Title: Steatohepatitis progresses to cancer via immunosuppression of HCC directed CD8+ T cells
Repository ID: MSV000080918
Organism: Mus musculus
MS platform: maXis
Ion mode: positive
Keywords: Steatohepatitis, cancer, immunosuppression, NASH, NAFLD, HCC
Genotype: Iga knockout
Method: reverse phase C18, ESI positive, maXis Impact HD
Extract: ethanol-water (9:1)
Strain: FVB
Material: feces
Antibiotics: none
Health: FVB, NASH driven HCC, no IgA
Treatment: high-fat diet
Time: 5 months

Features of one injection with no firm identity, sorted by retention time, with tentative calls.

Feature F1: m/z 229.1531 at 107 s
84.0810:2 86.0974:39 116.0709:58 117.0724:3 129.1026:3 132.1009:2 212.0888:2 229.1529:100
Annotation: Likely formula C11H20N2O3 ([M+H]+, ion C11H21N2O3+). Class: Carboxylic acids and derivatives. A better scan would help confirm this.
Chance of each structure for C11H20N2O3 [M+H]+: H-Ile-Pro-OH, CCC(C)C(N)C(=O)N1CCCC1C(=O)O (0.17); Leucylproline, CC(C)CC(N)C(=O)N1CCCC1C(=O)O (0.13); none of these (0.70)
Annotated peaks: 116.0709 = C5H10NO2+ (loss of C6H11NO); 129.1026 = C6H13N2O+ (loss of C5H8O2); 229.1529 = C11H21N2O3+ (precursor)

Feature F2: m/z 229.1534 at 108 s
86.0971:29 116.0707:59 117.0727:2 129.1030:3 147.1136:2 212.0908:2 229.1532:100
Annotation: Likely formula C11H20N2O3 ([M+H]+, ion C11H21N2O3+). Class: Carboxylic acids and derivatives. A better scan would help confirm this.
Annotated peaks: 116.0707 = C5H10NO2+ (loss of C6H11NO); 229.1532 = C11H21N2O3+ (precursor)

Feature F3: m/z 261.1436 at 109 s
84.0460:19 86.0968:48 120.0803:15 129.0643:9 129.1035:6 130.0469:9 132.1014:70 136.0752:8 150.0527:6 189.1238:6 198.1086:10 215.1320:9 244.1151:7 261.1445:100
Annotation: Tentatively gamma-Glutamylleucine, CC(C)CC(NC(=O)CCC(N)C(=O)O)C(=O)O or a related isomer (C11H20N2O5, [M+H]+). Class: Carboxylic acids and derivatives.
Chance of each structure for C11H20N2O5 [M+H]+: gamma-Glutamylleucine, CC(C)CC(NC(=O)CCC(N)C(=O)O)C(=O)O (0.43); gamma-Glu-Ile, CCC(C)C(NC(=O)CCC(N)C(=O)O)C(=O)O (0.22); 2-[[(4S)-4-amino-4-carboxybutanoyl]amino]hexanoic acid, CCCCC(NC(=O)CCC(N)C(=O)O)C(=O)O (0.06); none of these (0.29)
Annotated peaks: 86.0968 = C5H12N+ (loss of C6H9NO5); 120.0803 = C8H10N+ (loss of C3H11NO5); 129.0643 = C5H9N2O2+ (loss of C6H12O3); 132.1014 = C6H14NO2+ (loss of C5H7NO3); 136.0752 = C8H10NO+ (loss of C3H11NO4); 261.1445 = C11H21N2O5+ (precursor)

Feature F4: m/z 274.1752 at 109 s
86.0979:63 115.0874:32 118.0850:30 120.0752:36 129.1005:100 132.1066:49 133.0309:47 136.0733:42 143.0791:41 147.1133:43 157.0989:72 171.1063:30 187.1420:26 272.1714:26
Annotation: Low-mass fragments fit 118.0850 C5H12NO2+.

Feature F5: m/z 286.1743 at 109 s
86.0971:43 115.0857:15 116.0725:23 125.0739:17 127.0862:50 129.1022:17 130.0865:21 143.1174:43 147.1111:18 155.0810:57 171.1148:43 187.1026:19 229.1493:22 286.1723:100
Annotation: Low-mass fragments fit 130.0865 C6H12NO2+, 129.1022 C6H13N2O+, 115.0857 C5H11N2O+.

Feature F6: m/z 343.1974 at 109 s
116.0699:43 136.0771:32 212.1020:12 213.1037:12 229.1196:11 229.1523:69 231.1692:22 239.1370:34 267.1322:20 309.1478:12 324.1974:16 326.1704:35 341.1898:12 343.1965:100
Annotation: Best ion formula, uncertain: C15H27N4O5+. A better scan would help confirm this.
Chance of each structure for C15H26N4O5 [M+H]+: Asn-Pro-Ile, CCC(C)C(NC(=O)C1CCCN1C(=O)C(N)CC(N)=O)C(=O)O (0.14); Asn-Pro-Leu, CC(C)CC(NC(=O)C1CCCN1C(=O)C(N)CC(N)=O)C(=O)O (0.04); none of these (0.82)
Annotated peaks: 116.0699 = C5H10NO2+; 212.1020 = C9H14N3O3+ (loss of C6H13NO2); 229.1196 = C13H15N3O+•; 229.1523 = C11H21N2O3+ (loss of C4H6N2O2); 231.1692 = C11H23N2O3+ (loss of C4H4N2O2); 239.1370 = C12H19N2O3+ (loss of C3H8N2O2); 267.1322 = C13H19N2O4+ (loss of C2H8N2O); 326.1704 = C15H24N3O5+ (loss of NH3); 343.1965 = C15H27N4O5+ (precursor)

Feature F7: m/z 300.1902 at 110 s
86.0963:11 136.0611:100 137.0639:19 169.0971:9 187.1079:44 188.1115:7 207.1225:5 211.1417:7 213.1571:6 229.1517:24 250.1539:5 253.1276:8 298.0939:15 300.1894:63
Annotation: Best ion formula, uncertain: C14H26N3O4+. A better scan would help confirm this.

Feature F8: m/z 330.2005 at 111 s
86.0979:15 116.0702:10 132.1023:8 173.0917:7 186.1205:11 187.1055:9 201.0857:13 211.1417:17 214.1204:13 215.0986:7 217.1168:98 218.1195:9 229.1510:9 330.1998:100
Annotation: Likely formula C15H27N3O5 ([M+H]+, ion C15H28N3O5+). A better scan would help confirm this.
Chance of each structure for C15H27N3O5 [M+H]+: Ile-Pro-Thr, CCC(C)C(N)C(=O)N1CCCC1C(=O)NC(C(=O)O)C(C)O (0.15); Leu-Pro-Thr, CC(C)CC(N)C(=O)N1CCCC1C(=O)NC(C(=O)O)C(C)O (0.07); Thr-Pro-Ile, CCC(C)C(NC(=O)C1CCCN1C(=O)C(N)C(C)O)C(=O)O (0.05); none of these (0.73)
Annotated peaks: 116.0702 = C5H10NO2+; 132.1023 = C6H14NO2+ (loss of C9H14N2O3); 173.0917 = C7H13N2O3+ (loss of C8H15NO2); 201.0857 = C8H13N2O4+ (loss of C7H15NO); 214.1204 = C14H16NO+ (loss of CH12N2O4); 217.1168 = C9H17N2O4+ (loss of C6H11NO); 330.1998 = C15H28N3O5+ (precursor)

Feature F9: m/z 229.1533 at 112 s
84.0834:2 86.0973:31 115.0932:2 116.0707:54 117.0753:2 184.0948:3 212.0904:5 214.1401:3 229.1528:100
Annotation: Likely formula C11H20N2O3 ([M+H]+, ion C11H21N2O3+). Class: Carboxylic acids and derivatives. A better scan would help confirm this.
Chance of each structure for C11H20N2O3 [M+H]+: H-Ile-Pro-OH, CCC(C)C(N)C(=O)N1CCCC1C(=O)O (0.08); Leucylproline, CC(C)CC(N)C(=O)N1CCCC1C(=O)O (0.05); none of these (0.87)
Annotated peaks: 116.0707 = C5H10NO2+ (loss of C6H11NO); 229.1528 = C11H21N2O3+ (precursor)

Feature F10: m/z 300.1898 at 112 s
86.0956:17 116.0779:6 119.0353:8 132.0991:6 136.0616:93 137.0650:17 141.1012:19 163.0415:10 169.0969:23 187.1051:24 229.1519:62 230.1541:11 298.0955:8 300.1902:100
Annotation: Best ion formula, uncertain: C14H26N3O4+. A better scan would help confirm this.
Chance of each structure for C14H25N3O4 [M+H]+: Leu-Ala-Pro, CC(C)CC(N)C(=O)NC(C)C(=O)N1CCCC1C(=O)O (0.14); Ile-Pro-Ala, CCC(C)C(N)C(=O)N1CCCC1C(=O)NC(C)C(=O)O (0.04); Ile-Ala-Pro, CCC(C)C(N)C(=O)NC(C)C(=O)N1CCCC1C(=O)O (0.04); Leu-Pro-Ala, CC(C)CC(N)C(=O)N1CCCC1C(=O)NC(C)C(=O)O (0.04); none of these (0.74)
Annotated peaks: 86.0956 = C5H12N+; 136.0616 = C7H8N2O+•; 141.1012 = C7H13N2O+ (loss of C7H13NO3); 169.0969 = C8H13N2O2+ (loss of C6H13NO2); 300.1902 = C14H26N3O4+ (precursor)

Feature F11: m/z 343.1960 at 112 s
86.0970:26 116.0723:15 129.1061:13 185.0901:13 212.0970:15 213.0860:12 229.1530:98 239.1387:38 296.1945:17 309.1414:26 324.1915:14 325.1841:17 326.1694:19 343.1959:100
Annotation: Best ion formula, uncertain: C15H27N4O5+.
Chance of each structure for C15H26N4O5 [M+H]+: Asn-Pro-Ile, CCC(C)C(NC(=O)C1CCCN1C(=O)C(N)CC(N)=O)C(=O)O (0.20); Asn-Pro-Leu, CC(C)CC(NC(=O)C1CCCN1C(=O)C(N)CC(N)=O)C(=O)O (0.05); CC=C(NC(=O)C(N)CC(N)=O)C(=O)NC(CC(C)C)C(=O)OC (in silico) (0.03); none of these (0.72)
Annotated peaks: 86.0970 = C5H12N+; 185.0901 = C8H13N2O3+ (loss of C7H14N2O2); 213.0860 = C9H13N2O4+ (loss of C6H14N2O); 229.1530 = C11H21N2O3+ (loss of C4H6N2O2); 239.1387 = C12H19N2O3+ (loss of C3H8N2O2); 325.1841 = C15H25N4O4+ (loss of H2O); 326.1694 = C15H24N3O5+ (loss of NH3); 343.1959 = C15H27N4O5+ (precursor)

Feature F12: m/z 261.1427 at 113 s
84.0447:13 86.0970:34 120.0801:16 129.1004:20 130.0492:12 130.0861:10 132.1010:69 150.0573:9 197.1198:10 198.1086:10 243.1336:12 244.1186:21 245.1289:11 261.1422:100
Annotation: Tentatively gamma-Glutamylleucine, CC(C)CC(NC(=O)CCC(N)C(=O)O)C(=O)O or a related isomer (C11H20N2O5, [M+H]+). Class: Carboxylic acids and derivatives.
Chance of each structure for C11H20N2O5 [M+H]+: gamma-Glutamylleucine, CC(C)CC(NC(=O)CCC(N)C(=O)O)C(=O)O (0.32); gamma-Glu-Ile, CCC(C)C(NC(=O)CCC(N)C(=O)O)C(=O)O (0.23); 2-[[(4S)-4-amino-4-carboxybutanoyl]amino]hexanoic acid, CCCCC(NC(=O)CCC(N)C(=O)O)C(=O)O (0.07); none of these (0.38)
Annotated peaks: 84.0447 = C4H6NO+ (loss of C7H15NO4); 86.0970 = C5H12N+ (loss of C6H9NO5); 120.0801 = C8H10N+ (loss of C3H11NO5); 130.0492 = C5H8NO3+ (loss of C6H13NO2); 130.0861 = C6H12NO2+ (loss of C5H9NO3); 132.1010 = C6H14NO2+ (loss of C5H7NO3); 243.1336 = C11H19N2O4+ (loss of H2O); 261.1422 = C11H21N2O5+ (precursor)

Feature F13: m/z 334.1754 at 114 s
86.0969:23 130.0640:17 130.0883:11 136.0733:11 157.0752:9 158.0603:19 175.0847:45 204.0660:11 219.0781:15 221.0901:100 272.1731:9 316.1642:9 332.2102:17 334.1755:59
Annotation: Likely formula C17H23N3O4 ([M+H]+, ion C17H24N3O4+). A better scan would help confirm this.
Annotated peaks: 86.0969 = C5H12N+; 130.0640 = C9H8N+; 157.0752 = C10H9N2+ (loss of C7H15NO4); 158.0603 = C10H8NO+ (loss of C7H16N2O3); 175.0847 = C10H11N2O+ (loss of C7H13NO3); 204.0660 = C14H8N2+•; 219.0781 = C14H9N3+•; 221.0901 = C11H13N2O3+ (loss of C6H11NO); 272.1731 = C16H22N3O+ (loss of CH2O3); 316.1642 = C17H22N3O3+ (loss of H2O); 334.1755 = C17H24N3O4+ (precursor)

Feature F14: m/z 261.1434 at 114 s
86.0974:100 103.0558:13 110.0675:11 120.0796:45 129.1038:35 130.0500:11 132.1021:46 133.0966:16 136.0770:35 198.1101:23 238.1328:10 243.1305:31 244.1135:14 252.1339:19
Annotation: Neutral losses: C5H7NO3 to 132.1021. Low-mass fragments fit 133.0966 C5H13N2O2+, 132.1021 C6H14NO2+, 130.0500 C5H8NO3+.

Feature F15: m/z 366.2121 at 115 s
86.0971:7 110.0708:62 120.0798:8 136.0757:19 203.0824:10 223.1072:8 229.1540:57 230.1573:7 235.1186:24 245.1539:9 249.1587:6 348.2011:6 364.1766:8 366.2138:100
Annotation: Likely formula C17H27N5O4 ([M+H]+, ion C17H28N5O4+).
Chance of each structure for C17H27N5O4 [M+H]+: CCC(C)C(NC(=O)C1CCCN1C(=O)C(N)Cc1cnc[nH]1)C(=O)O (0.21); CC(C)CC(NC(=O)C1CCCN1C(=O)C(N)Cc1cnc[nH]1)C(=O)O (0.15); COC(=O)C(NC(=O)C1CCCN1C(=O)C(N)Cc1cnc[nH]1)C(C)C (in silico) (0.03); CCC(C)C(N)C(=O)NC(Cc1cnc[nH]1)C(=O)N1CCCC1C(=O)O (0.03); none of these (0.58)
Annotated peaks: 110.0708 = C5H8N3+; 120.0798 = C8H10N+; 136.0757 = C8H10NO+; 223.1072 = C11H15N2O3+ (loss of C6H13N3O); 229.1540 = C11H21N2O3+ (loss of C6H7N3O); 235.1186 = C11H15N4O2+ (loss of C6H13NO2); 249.1587 = C14H21N2O2+ (loss of C3H7N3O2); 348.2011 = C17H26N5O3+ (loss of H2O); 366.2138 = C17H28N5O4+ (precursor)

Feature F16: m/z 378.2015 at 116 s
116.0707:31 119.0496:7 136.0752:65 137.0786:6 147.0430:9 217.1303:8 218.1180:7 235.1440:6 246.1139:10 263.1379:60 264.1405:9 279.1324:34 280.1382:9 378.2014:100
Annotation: Tentatively Val-Tyr-Pro, CC(C)C(N)C(=O)NC(Cc1ccc(O)cc1)C(=O)N1CCCC1C(=O)O or a related isomer (C19H27N3O5, [M+H]+). Class: Carboxylic acids and derivatives.
Chance of each structure for C19H27N3O5 [M+H]+: Val-Tyr-Pro, CC(C)C(N)C(=O)NC(Cc1ccc(O)cc1)C(=O)N1CCCC1C(=O)O (0.13); NCCCCC(=O)NC(Cc1ccc(O)cc1)C(=O)N1CCCC1C(=O)O (in silico) (0.11); Tyr-Val-Pro, CC(C)C(NC(=O)C(N)Cc1ccc(O)cc1)C(=O)N1CCCC1C(=O)O (0.07); none of these (0.69)
Annotated peaks: 116.0707 = C5H10NO2+; 136.0752 = C8H10NO+; 147.0430 = C9H7O2+; 235.1440 = C13H19N2O2+ (loss of C6H9NO3); 246.1139 = C17H14N2+•; 263.1379 = C14H19N2O3+ (loss of C5H9NO2); 279.1324 = C14H19N2O4+ (loss of C5H9NO); 378.2014 = C19H28N3O5+ (precursor)

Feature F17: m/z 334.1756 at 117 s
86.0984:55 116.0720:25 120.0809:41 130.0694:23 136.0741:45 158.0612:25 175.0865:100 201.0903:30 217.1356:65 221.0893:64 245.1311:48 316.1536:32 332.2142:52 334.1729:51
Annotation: Best ion formula, uncertain: C17H24N3O4+. A better scan would help confirm this.

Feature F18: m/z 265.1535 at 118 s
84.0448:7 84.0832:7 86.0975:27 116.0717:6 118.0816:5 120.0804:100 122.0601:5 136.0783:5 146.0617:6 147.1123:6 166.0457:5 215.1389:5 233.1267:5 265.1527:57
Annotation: [M+H]+ of C14H20N2O3; probably Phenylalanylvaline, CC(C)C(NC(=O)C(N)Cc1ccccc1)C(=O)O or a near isomer. Class: Carboxylic acids and derivatives.
Chance of each structure for C14H20N2O3 [M+H]+: Phenylalanylvaline, CC(C)C(NC(=O)C(N)Cc1ccccc1)C(=O)O (0.83); none of these (0.17)
Annotated peaks: 84.0448 = C4H6NO+ (loss of C10H15NO2); 120.0804 = C8H10N+ (loss of C6H11NO3); 122.0601 = C7H8NO+ (loss of C7H13NO2); 147.1123 = C6H15N2O2+ (loss of C8H6O); 215.1389 = C10H19N2O3+ (loss of C4H2); 233.1267 = C13H17N2O2+ (loss of CH4O); 265.1527 = C14H21N2O3+ (precursor)

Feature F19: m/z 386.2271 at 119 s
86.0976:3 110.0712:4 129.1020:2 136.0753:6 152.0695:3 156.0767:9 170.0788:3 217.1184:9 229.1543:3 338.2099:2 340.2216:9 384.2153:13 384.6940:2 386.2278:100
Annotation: Best ion formula, uncertain: C18H32N3O6+. A better scan would help confirm this.
Annotated peaks: 110.0712 = C5H8N3+; 129.1020 = C6H13N2O+; 136.0753 = C8H10NO+; 152.0695 = C8H10NO2+; 156.0767 = C6H10N3O2+; 217.1184 = C9H17N2O4+ (loss of C9H15NO2); 229.1543 = C11H21N2O3+ (loss of C7H11NO3); 340.2216 = C17H30N3O4+ (loss of CH2O2); 386.2278 = C18H32N3O6+ (precursor)

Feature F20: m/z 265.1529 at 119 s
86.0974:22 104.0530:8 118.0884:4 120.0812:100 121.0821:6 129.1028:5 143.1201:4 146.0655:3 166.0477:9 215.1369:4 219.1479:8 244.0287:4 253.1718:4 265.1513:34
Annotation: Likely formula C14H20N2O3 ([M+H]+, ion C14H21N2O3+). A better scan would help confirm this.
Annotated peaks: 120.0812 = C8H10N+ (loss of C6H11NO3); 219.1479 = C13H19N2O+ (loss of CH2O2); 265.1513 = C14H21N2O3+ (precursor)

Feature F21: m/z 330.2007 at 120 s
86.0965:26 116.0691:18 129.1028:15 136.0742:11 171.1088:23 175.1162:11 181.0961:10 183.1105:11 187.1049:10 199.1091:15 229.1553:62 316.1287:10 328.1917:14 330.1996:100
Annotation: Best ion formula, uncertain: C15H28N3O5+. A better scan would help confirm this.

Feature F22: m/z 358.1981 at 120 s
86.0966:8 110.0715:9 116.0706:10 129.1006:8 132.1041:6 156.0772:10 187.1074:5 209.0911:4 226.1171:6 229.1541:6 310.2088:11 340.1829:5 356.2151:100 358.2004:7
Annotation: Low-mass fragments fit 116.0706 C5H10NO2+, 86.0966 C5H12N+.

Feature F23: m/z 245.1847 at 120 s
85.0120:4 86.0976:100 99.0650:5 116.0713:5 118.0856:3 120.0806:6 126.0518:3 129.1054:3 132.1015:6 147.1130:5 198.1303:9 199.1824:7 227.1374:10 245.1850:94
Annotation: Likely formula C12H24N2O3 ([M+H]+, ion C12H25N2O3+).

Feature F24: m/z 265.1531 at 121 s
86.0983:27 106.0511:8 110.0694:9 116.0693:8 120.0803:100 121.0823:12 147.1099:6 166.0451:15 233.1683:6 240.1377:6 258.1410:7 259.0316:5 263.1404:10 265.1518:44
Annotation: Likely formula C14H20N2O3 ([M+H]+, ion C14H21N2O3+). Class: Carboxylic acids and derivatives.
Annotated peaks: 116.0693 = C5H10NO2+ (loss of C9H11NO); 120.0803 = C8H10N+ (loss of C6H11NO3); 265.1518 = C14H21N2O3+ (precursor)

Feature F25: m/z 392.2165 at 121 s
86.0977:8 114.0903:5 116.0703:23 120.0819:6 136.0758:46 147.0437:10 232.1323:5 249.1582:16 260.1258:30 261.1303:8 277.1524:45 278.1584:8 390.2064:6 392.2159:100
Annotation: Tentatively Leu-Tyr-Pro, CC(C)CC(N)C(=O)NC(Cc1ccc(O)cc1)C(=O)N1CCCC1C(=O)O or a related isomer (C20H29N3O5, [M+H]+). Class: Carboxylic acids and derivatives.
Chance of each structure for C20H29N3O5 [M+H]+: Leu-Tyr-Pro, CC(C)CC(N)C(=O)NC(Cc1ccc(O)cc1)C(=O)N1CCCC1C(=O)O (0.08); Ile-Tyr-Pro, CCC(C)C(N)C(=O)NC(Cc1ccc(O)cc1)C(=O)N1CCCC1C(=O)O (0.05); Tyr-Ile-Pro, CCC(C)C(NC(=O)C(N)Cc1ccc(O)cc1)C(=O)N1CCCC1C(=O)O (0.04); Tyr-Leu-Pro, CC(C)CC(NC(=O)C(N)Cc1ccc(O)cc1)C(=O)N1CCCC1C(=O)O (0.04); NCCCCCC(=O)NC(Cc1ccc(O)cc1)C(=O)N1CCCC1C(=O)O (in silico) (0.03); none of these (0.76)
Annotated peaks: 114.0903 = C6H12NO+; 116.0703 = C5H10NO2+; 136.0758 = C8H10NO+; 147.0437 = C9H7O2+; 232.1323 = C14H18NO2+ (loss of C6H12N2O3); 249.1582 = C14H21N2O2+ (loss of C6H9NO3); 260.1258 = C15H18NO3+ (loss of C5H12N2O2); 277.1524 = C15H21N2O3+ (loss of C5H9NO2); 392.2159 = C20H30N3O5+ (precursor)

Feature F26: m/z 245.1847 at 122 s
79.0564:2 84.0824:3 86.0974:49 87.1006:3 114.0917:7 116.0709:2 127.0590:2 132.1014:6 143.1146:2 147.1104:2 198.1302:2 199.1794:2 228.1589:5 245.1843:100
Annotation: Composition C12H25N2O3+; not identified further. A better scan would help confirm this.

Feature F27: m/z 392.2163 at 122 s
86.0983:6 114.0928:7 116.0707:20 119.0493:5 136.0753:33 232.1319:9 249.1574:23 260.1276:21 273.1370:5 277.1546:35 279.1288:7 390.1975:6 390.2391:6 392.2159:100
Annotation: Tentatively Leu-Tyr-Pro, CC(C)CC(N)C(=O)NC(Cc1ccc(O)cc1)C(=O)N1CCCC1C(=O)O or a related isomer (C20H29N3O5, [M+H]+). Class: Carboxylic acids and derivatives.
Chance of each structure for C20H29N3O5 [M+H]+: Leu-Tyr-Pro, CC(C)CC(N)C(=O)NC(Cc1ccc(O)cc1)C(=O)N1CCCC1C(=O)O (0.08); Ile-Tyr-Pro, CCC(C)C(N)C(=O)NC(Cc1ccc(O)cc1)C(=O)N1CCCC1C(=O)O (0.05); Tyr-Ile-Pro, CCC(C)C(NC(=O)C(N)Cc1ccc(O)cc1)C(=O)N1CCCC1C(=O)O (0.04); Tyr-Leu-Pro, CC(C)CC(NC(=O)C(N)Cc1ccc(O)cc1)C(=O)N1CCCC1C(=O)O (0.04); NCCCCCC(=O)NC(Cc1ccc(O)cc1)C(=O)N1CCCC1C(=O)O (in silico) (0.03); none of these (0.76)
Annotated peaks: 116.0707 = C5H10NO2+; 119.0493 = C8H7O+; 136.0753 = C8H10NO+; 232.1319 = C14H18NO2+ (loss of C6H12N2O3); 249.1574 = C14H21N2O2+ (loss of C6H9NO3); 260.1276 = C15H18NO3+ (loss of C5H12N2O2); 273.1370 = C19H17N2+ (loss of CH13NO5); 277.1546 = C15H21N2O3+ (loss of C5H9NO2); 392.2159 = C20H30N3O5+ (precursor)

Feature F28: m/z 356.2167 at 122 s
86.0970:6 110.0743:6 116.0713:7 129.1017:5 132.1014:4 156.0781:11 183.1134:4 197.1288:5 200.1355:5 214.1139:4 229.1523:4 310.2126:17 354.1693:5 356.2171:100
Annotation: Best ion formula, uncertain: C17H30N3O5+. A better scan would help confirm this.

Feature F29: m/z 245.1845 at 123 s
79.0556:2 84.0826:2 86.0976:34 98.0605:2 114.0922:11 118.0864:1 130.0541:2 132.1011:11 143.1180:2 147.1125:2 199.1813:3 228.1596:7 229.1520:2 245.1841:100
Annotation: Best ion formula, uncertain: C12H25N2O3+. A better scan would help confirm this.
